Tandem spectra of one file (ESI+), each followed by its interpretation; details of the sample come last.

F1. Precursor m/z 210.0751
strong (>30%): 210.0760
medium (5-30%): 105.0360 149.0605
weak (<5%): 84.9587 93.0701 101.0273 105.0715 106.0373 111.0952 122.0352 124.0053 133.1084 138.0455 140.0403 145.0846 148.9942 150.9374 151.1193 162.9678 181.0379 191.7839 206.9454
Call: Tentative composition C8H13NNaO4+. This ion alone may not settle the call. tR 36 s.

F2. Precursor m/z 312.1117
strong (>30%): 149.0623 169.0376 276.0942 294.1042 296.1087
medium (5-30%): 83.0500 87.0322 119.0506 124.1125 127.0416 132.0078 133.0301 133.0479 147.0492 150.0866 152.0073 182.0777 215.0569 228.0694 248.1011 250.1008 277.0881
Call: Low-mass fragments fit 124.1125 C8H14N+, 83.0500 C5H7O+. tR 39 s.

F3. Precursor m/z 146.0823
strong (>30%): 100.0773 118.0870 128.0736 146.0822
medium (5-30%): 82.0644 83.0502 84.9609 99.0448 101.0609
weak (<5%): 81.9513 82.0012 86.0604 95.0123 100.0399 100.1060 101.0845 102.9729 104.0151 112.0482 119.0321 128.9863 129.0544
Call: Ion formula C6H12NO3+; adduct and structure open. A better scan would help confirm this. tR 40 s.

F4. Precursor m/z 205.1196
strong (>30%): 146.0823 [C6H12NO3+ loss of C2H5NO] 188.0925 [C8H14NO4+ loss of NH3]
medium (5-30%): 82.0642 84.9599 98.0620 100.0759 [C5H10NO+] 101.0607 [C5H9O2+] 118.0877 [C5H12NO2+ loss of C3H5NO2] 127.0356 127.0628 128.0711 [C6H10NO2+ loss of C2H7NO2] 129.0766 138.0532 147.0833 158.1195 160.0945 168.0674 189.0968
weak (<5%): 100.9937 109.0326 169.0876 200.0600
Call: Tentative composition C8H17N2O4+. This ion alone may not settle the call. tR 40 s.

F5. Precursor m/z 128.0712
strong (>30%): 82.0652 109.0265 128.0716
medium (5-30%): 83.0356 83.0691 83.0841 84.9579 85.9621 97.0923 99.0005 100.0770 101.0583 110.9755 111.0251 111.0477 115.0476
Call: Ion formula C6H10NO2+; adduct and structure open. tR 41 s.

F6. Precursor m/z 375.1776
strong (>30%): 142.1231 [C8H16NO+] 146.0826 [C6H12NO3+] 188.0918 [C8H14NO4+] 188.1290 [C9H18NO3+]
medium (5-30%): 82.0643 100.0748 128.0730 142.0174 152.0749 182.0895 189.1347 248.0792 250.0558 [C8H12NO8+] 334.0987
weak (<5%): 143.9807 149.0518 163.0275 229.9948 274.0742 281.1523 [C14H21N2O4+ loss of C2H6O4] 285.0075 332.0413
Call: Tentative composition C16H27N2O8+. tR 48 s.

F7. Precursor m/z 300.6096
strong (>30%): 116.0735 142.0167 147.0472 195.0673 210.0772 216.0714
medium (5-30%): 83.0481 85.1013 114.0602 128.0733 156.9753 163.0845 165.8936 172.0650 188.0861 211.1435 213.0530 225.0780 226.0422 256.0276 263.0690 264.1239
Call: Low-mass fragments fit 85.1013 C6H13+. tR 49 s.

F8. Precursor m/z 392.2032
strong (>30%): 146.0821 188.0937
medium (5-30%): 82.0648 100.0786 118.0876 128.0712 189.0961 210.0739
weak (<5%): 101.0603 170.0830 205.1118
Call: Low-mass fragments fit 146.0821 C6H12NO3+, 128.0712 C6H10NO2+, 118.0876 C5H12NO2+, 82.0648 C5H8N+. tR 50 s.

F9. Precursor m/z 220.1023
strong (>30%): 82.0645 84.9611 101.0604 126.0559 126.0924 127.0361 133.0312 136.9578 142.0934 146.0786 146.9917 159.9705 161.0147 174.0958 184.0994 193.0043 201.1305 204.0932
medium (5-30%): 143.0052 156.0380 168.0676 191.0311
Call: Precursor loses CH2O2 to 174.0958. Low-mass fragments fit 126.0924 C7H12NO+, 101.0604 C5H9O2+. tR 51 s.

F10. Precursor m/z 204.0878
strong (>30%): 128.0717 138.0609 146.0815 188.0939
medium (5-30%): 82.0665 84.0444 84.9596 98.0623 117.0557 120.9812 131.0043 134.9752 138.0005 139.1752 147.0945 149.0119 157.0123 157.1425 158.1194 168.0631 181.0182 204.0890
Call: Ion formula C8H14NO5+; adduct and structure open. Much of the strong signal is not assigned to this ion. tR 55 s.

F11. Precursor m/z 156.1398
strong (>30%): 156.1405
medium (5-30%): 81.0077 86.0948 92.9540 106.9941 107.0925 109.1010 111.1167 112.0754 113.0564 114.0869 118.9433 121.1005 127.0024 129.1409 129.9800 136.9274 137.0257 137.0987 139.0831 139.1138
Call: Tentative composition C9H18NO+. May be an in-source fragment. Much of the strong signal is not assigned to this ion. tR 87 s.

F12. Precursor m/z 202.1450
strong (>30%): 156.1391 [C9H18NO+ loss of CH2O2] 202.1452 [C10H20NO3+ (precursor)]
medium (5-30%): 87.0687 118.9418 141.9602 157.1430 159.9708
weak (<5%): 97.9702
Call: Likely formula C10H19NO3 ([M+H]+, ion C10H20NO3+). A better scan would help confirm this. tR 91 s.

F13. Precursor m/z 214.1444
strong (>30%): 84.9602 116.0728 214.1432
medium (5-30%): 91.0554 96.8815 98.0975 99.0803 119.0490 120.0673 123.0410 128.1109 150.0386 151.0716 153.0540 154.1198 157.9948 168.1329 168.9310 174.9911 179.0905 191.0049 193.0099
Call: Low-mass fragments fit 98.0975 C6H12N+. tR 93 s.

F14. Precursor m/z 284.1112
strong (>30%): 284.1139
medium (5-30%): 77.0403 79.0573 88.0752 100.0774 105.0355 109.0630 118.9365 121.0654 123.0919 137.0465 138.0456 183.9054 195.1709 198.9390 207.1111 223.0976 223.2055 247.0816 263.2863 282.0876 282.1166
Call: Low-mass fragments fit 137.0465 C5H5N4O+, 123.0919 C7H11N2+, 121.0654 C8H9O+. tR 96 s.

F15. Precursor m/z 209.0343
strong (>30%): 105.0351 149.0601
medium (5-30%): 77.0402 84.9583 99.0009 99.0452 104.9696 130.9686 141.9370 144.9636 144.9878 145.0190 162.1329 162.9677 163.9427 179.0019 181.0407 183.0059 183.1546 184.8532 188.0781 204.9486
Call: Precursor loses CH2O2 + H2O to 145.0190. Low-mass fragments fit 99.0452 C5H7O2+. tR 100 s.

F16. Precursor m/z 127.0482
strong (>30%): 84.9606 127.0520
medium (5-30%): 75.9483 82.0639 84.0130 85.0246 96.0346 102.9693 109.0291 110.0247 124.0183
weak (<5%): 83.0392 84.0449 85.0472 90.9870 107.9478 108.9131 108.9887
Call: No confident match or formula. tR 105 s.

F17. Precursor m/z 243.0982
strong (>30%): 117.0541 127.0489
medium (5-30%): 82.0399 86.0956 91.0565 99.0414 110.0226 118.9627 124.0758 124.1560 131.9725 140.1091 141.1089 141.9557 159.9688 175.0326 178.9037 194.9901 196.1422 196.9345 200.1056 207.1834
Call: Ion formula C10H15N2O5+; adduct and structure open. tR 105 s.

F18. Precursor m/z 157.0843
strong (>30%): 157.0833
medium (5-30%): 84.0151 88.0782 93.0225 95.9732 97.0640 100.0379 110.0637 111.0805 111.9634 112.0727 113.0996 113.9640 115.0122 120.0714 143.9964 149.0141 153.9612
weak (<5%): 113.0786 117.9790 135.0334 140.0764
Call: Precursor loses C2H4O2 to 97.0640. tR 126 s.

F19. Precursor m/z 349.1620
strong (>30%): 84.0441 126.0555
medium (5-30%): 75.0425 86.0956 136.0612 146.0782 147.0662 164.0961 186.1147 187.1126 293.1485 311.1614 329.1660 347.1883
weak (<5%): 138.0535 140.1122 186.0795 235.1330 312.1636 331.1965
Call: Low-mass fragments fit 126.0555 C6H8NO2+, 84.0441 C4H6NO+. Often a marker: 84.0441 (glutamate or glutamine fragment); isomers are possible. Tentative formulas, best first: C14H25N2O8+, score 0.24. tR 152 s.

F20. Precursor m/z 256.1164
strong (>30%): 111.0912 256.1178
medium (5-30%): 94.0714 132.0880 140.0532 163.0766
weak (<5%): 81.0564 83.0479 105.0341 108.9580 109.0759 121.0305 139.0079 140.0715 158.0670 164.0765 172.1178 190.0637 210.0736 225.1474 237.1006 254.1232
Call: Ion formula C10H19NNaO5+; adduct and structure open. This ion alone may not settle the call. tR 154 s.

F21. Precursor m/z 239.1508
strong (>30%): 114.1027 [C5H12N3+] 136.1123 [C9H14N+] 195.1615 [C10H19N4+ loss of CO2]
medium (5-30%): 80.0460 89.0592 94.0638 97.0756 [C5H9N2+] 105.0342 [C7H5O+] 111.0902 123.0906 127.0886 133.0752 137.1176 151.0853 153.1440 157.1253 161.1104 162.1102 163.0757 178.1326 195.1190 196.1627
Call: Ion formula C11H19N4O2+; adduct and structure open. A better scan would help confirm this. tR 159 s.

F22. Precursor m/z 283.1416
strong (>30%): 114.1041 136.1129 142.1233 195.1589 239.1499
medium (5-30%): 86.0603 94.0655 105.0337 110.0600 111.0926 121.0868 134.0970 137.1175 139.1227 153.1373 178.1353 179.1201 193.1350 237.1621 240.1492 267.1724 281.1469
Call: Precursor loses C2H8NO4P to 142.1233. Low-mass fragments fit 142.1233 C8H16NO+, 136.1129 C9H14N+, 134.0970 C9H12N+, 121.0868 C5H13O3+, 111.0926 C6H11N2+, 94.0655 C6H8N+, 86.0603 C4H8NO+. tR 160 s.

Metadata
Source: Homo sapiens
Instrument: maXis
Extract: ethanol extraction
Clinical group: rotavirus vaccine non-responder
Recent antibiotic use: Never
Material: stool
Dataset: CMI - UVA Fecal Metabolomics 10.11.2018
